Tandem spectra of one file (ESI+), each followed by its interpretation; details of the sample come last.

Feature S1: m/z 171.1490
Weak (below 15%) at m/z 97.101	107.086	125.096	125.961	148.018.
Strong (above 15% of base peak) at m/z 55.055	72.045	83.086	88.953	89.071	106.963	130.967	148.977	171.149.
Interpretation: Likely formula C9H18N2O ([M+H]+, ion C9H19N2O+). (p = 0.76). RT 152 s.
Ranked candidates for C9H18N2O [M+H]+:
0.14 3-Cyclohexyl-1,1-dimethylurea, CN(C)C(=O)NC1CCCCC1
0.86 not listed
Peak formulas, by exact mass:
m/z 55.055 C4H7+
m/z 72.045 C3H6NO+
m/z 83.086 C6H11+
m/z 89.071 C3H9N2O+
m/z 97.101 C7H13+
m/z 107.086 C8H11+
m/z 125.096 C8H13O+
m/z 171.149 C9H19N2O+ precursor

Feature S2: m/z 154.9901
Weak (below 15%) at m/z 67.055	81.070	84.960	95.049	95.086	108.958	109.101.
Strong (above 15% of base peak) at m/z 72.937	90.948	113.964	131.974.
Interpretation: Reads as inorganic or metal-containing ion. (p = 0.80). RT 153 s.

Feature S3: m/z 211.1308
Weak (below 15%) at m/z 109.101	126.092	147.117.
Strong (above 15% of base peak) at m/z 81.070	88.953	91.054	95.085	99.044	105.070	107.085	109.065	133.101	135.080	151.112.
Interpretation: Small ions: 147.117 C11H15+, 109.101 C8H13+, 107.085 C8H11+, 105.070 C8H9+, 95.085 C7H11+. RT 153 s.

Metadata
Acquired on: Q Exactive
Sample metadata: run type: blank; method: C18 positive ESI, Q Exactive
Project: Amerindians UrbanizationGradient
